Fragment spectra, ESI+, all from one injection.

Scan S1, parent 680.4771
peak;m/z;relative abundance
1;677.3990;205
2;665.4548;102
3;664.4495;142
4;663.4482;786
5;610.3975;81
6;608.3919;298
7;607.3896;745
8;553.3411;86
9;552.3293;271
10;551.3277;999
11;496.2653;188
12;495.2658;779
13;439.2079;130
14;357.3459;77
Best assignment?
Likely Tris(2,4-di-tert-butylphenyl)phosphate, CC(C)(C)c1ccc(OP(=O)(Oc2ccc(C(C)(C)C)cc2C(C)(C)C)Oc2ccc(C(C)(C)C)cc2C(C)(C)C)c(C(C)(C)C)c1 or a close isomer (C42H63O4P, [M+NH4]+). (p = 0.83). Retention 13.0 min.
Fragment ions: 663.4482 = C42H64O4P+ (loss of NH3); 607.3896 = C38H56O4P+ (loss of C4H11N); 553.3411 = C34H50O4P+ (loss of C8H17N); 551.3277 = C34H48O4P+ (loss of C8H19N); 495.2658 = C30H40O4P+ (loss of C12H27N)
Chance of each structure for C42H63O4P [M+NH4]+: 0.39 Tris(2,4-di-tert-butylphenyl)phosphate, CC(C)(C)c1ccc(OP(=O)(Oc2ccc(C(C)(C)C)cc2C(C)(C)C)Oc2ccc(C(C)(C)C)cc2C(C)(C)C)c(C(C)(C)C)c1; 0.61 none of these

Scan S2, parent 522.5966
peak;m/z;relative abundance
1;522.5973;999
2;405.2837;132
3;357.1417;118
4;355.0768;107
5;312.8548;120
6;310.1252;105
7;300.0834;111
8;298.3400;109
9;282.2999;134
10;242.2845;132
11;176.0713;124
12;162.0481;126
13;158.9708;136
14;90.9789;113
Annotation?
Best ion formula, uncertain: C36H76N+. Much of the strong signal is not assigned to this ion. Retention 11.5 min.

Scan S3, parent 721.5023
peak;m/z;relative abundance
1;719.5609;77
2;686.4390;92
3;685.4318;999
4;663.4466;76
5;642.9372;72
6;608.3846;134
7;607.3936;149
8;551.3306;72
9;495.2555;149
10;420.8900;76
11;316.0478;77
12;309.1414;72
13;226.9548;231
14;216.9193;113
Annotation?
Best ion formula, uncertain: C44H70N2O4P+. Another ion of the same compound would help confirm this. Much of the strong signal is not assigned to this ion. Retention 13.0 min.

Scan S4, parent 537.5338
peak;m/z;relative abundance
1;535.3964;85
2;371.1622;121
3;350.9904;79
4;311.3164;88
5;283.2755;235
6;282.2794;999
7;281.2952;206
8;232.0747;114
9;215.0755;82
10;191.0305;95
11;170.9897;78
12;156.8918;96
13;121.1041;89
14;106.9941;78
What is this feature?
Best ion formula, uncertain: C34H69N2O2+. (p = 0.54). Retention 10.9 min.
Fragment ions: 283.2755 = C17H35N2O+; 282.2794 = C18H36NO+; 281.2952 = C18H37N2+
Chance of each structure for C34H68N2O2 [M+H]+: 0.20 N-[2-(hexadecanoylamino)ethyl]hexadecanamide, CCCCCCCCCCCCCCCC(=O)NCCNC(=O)CCCCCCCCCCCCCCC; 0.03 2-hexyl-N-[2-(2-hexyldecanoylamino)ethyl]decanamide, CCCCCCCCC(CCCCCC)C(=O)NCCNC(=O)C(CCCCCC)CCCCCCCC; 0.77 none of these

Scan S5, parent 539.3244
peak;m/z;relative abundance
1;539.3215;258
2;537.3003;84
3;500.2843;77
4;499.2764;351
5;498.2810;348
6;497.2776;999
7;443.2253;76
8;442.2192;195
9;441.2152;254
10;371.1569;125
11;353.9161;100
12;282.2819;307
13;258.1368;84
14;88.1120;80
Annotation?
Ion C31H49NaO4P+, likely [M+Na]+ of C31H49O4P; structure open. Another ion of the same compound would help confirm this. (p = 0.86). Retention 10.4 min.
Fragment ions: 539.3215 = precursor; 497.2776 = C28H43NaO4P+ (loss of C3H6); 441.2152 = C24H35NaO4P+ (loss of C7H14)

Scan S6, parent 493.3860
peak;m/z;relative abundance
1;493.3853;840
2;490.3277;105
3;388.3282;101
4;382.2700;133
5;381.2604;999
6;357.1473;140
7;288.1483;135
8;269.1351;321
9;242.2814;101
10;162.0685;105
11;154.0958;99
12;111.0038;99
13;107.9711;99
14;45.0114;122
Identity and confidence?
Ion C28H54NaO5+, likely [M+Na]+ of C28H54O5; structure open. A better scan would help confirm this. (p = 0.78). Retention 11.4 min.
Fragment ions: 493.3853 = precursor; 381.2604 = C20H38NaO5+ (loss of C8H16); 269.1351 = C12H22NaO5+; 111.0038 = C3H4NaO3+
Chance of each structure for C28H54O5 [M+Na]+: 0.17 2-ethylhexyl 6-[6-(2-ethylhexoxy)-6-oxohexoxy]hexanoate, CCCCC(CC)COC(=O)CCCCCOCCCCCC(=O)OCC(CC)CCCC; 0.83 none of these

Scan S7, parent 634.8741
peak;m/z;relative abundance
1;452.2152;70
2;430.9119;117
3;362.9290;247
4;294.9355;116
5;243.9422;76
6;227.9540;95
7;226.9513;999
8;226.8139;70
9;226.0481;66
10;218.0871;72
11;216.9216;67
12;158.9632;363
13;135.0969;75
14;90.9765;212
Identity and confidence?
Reads as inorganic or metal-containing ion. A better scan would help confirm this. (p = 0.78). Retention 13.2 min.

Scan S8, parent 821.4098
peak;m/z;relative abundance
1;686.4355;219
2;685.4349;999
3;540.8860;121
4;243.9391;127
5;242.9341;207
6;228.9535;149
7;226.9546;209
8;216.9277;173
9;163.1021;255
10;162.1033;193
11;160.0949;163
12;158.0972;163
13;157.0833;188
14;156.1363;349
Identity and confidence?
Low-mass fragments fit 158.0972 C11H12N+. Retention 13.2 min.

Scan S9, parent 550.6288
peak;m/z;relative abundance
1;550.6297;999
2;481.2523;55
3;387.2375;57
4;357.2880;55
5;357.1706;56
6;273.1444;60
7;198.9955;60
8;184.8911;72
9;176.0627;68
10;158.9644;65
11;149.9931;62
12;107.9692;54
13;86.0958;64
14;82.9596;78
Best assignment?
Best ion formula, uncertain: C38H80N+. Retention 12.1 min.

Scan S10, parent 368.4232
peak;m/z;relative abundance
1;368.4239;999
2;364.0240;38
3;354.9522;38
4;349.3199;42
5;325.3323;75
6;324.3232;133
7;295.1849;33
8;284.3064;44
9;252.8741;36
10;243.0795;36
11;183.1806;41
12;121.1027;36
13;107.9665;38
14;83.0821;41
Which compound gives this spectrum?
Best ion formula, uncertain: C25H54N+. A better scan would help confirm this. Retention 11.4 min.

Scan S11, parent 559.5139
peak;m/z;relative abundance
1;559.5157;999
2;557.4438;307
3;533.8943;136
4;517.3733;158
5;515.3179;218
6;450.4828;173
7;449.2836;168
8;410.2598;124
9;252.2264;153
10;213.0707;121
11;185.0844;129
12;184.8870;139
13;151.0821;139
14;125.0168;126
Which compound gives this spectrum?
Best ion formula, uncertain: C34H68N2NaO2+. Another ion of the same compound would help confirm this. Much of the strong signal is not assigned to this ion. Retention 11.1 min.

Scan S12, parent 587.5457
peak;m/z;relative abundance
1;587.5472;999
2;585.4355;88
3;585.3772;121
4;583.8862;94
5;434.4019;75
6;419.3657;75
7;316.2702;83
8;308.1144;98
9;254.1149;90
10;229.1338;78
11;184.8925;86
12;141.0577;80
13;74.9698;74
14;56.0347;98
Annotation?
Ion formula C36H72N2NaO2+; adduct and structure open. Another ion of the same compound would help confirm this. Retention 10.4 min.

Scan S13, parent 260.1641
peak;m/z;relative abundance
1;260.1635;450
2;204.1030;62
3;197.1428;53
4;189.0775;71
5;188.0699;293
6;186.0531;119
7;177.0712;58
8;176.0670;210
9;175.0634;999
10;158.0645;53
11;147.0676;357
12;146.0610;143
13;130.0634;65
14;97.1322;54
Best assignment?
Ion C16H22NO2+, likely [M+H]+ of C16H21NO2; structure open. A better scan would help confirm this. (p = 0.87). Retention 11.2 min.
Fragment ions: 260.1635 = precursor; 204.1030 = C12H14NO2+ (loss of C4H8); 188.0699 = C11H10NO2+ (loss of C5H12); 130.0634 = C9H8N+ (loss of C7H14O2)
Chance of each structure for C16H21NO2 [M+H]+: 0.18 2-heptyl-3-hydroxy-4(1H)-Quinolone, CCCCCCCc1nc2ccccc2c(O)c1O; 0.82 none of these

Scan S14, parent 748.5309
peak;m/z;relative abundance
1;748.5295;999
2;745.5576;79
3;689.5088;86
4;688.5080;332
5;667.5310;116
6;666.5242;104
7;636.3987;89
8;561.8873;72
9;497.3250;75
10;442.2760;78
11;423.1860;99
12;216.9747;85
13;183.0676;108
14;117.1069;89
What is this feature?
Best ion formula, uncertain: C41H75NNaO9+. Another ion of the same compound would help confirm this. Retention 11.0 min.

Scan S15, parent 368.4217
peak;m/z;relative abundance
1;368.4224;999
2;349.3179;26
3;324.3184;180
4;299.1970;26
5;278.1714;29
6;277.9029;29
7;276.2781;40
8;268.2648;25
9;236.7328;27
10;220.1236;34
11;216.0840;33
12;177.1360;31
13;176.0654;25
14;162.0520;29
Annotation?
Best ion formula, uncertain: C25H54N+. A better scan would help confirm this. Retention 13.0 min.

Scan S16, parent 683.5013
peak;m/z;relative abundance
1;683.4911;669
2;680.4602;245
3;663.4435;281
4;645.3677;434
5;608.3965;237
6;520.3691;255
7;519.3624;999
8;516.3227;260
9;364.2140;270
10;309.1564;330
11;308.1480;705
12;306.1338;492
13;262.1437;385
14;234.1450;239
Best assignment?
Best ion formula, uncertain: C39H72O7P+. Another ion of the same compound would help confirm this. Retention 10.4 min.

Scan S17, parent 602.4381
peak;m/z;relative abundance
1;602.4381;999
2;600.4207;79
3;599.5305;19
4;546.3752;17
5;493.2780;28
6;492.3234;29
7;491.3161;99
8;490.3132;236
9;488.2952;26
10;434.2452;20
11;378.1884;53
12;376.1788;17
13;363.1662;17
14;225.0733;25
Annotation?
Best ion formula, uncertain: C34H61NNaO6+. (p = 0.58). Retention 10.4 min.
Fragment ions: 602.4381 = precursor; 546.3752 = C30H53NNaO6+ (loss of C4H8); 490.3132 = C26H45NNaO6+ (loss of C8H16); 488.2952 = C26H43NNaO6+ (loss of C8H18); 378.1884 = C18H29NNaO6+

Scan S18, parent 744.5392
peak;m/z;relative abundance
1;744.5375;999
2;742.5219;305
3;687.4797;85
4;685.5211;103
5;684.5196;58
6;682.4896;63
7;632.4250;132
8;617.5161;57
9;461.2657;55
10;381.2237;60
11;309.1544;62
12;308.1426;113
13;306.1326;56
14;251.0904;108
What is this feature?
Precursor loses C2H4O2 to 684.5196. Retention 11.2 min.

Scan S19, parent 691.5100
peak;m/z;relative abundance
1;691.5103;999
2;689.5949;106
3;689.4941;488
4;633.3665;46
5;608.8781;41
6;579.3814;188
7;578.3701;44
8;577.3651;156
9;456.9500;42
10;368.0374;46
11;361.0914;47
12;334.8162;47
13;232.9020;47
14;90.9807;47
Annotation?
Best ion formula, uncertain: C39H72NaO8+. Another ion of the same compound would help confirm this. Retention 12.4 min.

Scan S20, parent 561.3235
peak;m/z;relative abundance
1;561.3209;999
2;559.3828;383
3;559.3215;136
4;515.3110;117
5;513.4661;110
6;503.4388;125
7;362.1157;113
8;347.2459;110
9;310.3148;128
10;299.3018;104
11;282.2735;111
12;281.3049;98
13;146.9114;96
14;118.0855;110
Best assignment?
Low-mass fragments fit 118.0855 C5H12NO2+. Retention 11.7 min.

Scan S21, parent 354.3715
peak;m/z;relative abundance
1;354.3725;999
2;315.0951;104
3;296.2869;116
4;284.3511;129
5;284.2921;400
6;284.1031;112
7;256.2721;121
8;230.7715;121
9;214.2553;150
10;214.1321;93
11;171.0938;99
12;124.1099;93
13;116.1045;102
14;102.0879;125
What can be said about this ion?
Likely amylamine-C18:0, CCCCCCCCCCCCCCCCCC(=O)NCCCCC or a close isomer (C23H47NO, [M+H]+). Retention 10.3 min.

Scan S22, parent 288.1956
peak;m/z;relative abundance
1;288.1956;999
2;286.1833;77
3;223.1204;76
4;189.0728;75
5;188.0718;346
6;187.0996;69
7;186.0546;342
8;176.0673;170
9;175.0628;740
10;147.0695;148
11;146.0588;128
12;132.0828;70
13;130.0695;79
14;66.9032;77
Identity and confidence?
Ion formula C18H26NO2+; adduct and structure open. Retention 12.5 min.

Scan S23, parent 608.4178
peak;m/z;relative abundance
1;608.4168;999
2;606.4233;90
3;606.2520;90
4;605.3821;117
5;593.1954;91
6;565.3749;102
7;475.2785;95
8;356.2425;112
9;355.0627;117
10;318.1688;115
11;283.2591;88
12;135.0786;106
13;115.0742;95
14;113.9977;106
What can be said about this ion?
Best ion formula, uncertain: C36H60NNaO3P+. Another ion of the same compound would help confirm this. Retention 11.8 min.

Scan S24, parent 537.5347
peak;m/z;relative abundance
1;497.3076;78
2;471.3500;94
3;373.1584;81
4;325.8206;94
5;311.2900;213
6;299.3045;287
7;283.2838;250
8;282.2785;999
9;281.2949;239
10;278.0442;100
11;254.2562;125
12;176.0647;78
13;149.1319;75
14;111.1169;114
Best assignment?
Best ion formula, uncertain: C34H69N2O2+. (p = 0.57). Retention 10.5 min.
Fragment ions: 299.3045 = C18H39N2O+; 282.2785 = C18H36NO+; 281.2949 = C18H37N2+; 149.1319 = C11H17+; 111.1169 = C8H15+
Chance of each structure for C34H68N2O2 [M+H]+: 0.29 N-[2-(hexadecanoylamino)ethyl]hexadecanamide, CCCCCCCCCCCCCCCC(=O)NCCNC(=O)CCCCCCCCCCCCCCC; 0.71 none of these

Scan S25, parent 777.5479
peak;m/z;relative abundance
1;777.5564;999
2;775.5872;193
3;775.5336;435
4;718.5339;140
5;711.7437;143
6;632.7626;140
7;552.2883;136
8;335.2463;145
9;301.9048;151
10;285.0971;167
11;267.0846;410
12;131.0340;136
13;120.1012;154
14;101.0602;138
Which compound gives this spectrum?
Low-mass fragments fit 120.1012 C5H14NO2+, 101.0602 C5H9O2+. Retention 12.2 min.

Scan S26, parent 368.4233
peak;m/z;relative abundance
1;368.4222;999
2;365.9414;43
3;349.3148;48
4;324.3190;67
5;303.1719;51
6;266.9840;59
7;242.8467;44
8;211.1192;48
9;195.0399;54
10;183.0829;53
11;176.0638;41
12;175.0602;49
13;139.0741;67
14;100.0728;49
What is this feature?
Best ion formula, uncertain: C25H54N+. A better scan would help confirm this. Retention 10.9 min.

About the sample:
Sample origin: Staphylococcus aureus
Mass spectrometer: maXis
Preparation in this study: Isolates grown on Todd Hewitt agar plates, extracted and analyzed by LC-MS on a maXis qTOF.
Study design: Clinical bacterial isolates from cystic fibrosis patients were grown on Todd Hewitt agar and profiled by LC-MS. Runs include isolates of several species plus blanks and mixed controls.
Medium: Todd Hewitt agar
Material: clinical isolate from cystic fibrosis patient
Dataset: CF Strains Todd Hewitt Agar
Accession: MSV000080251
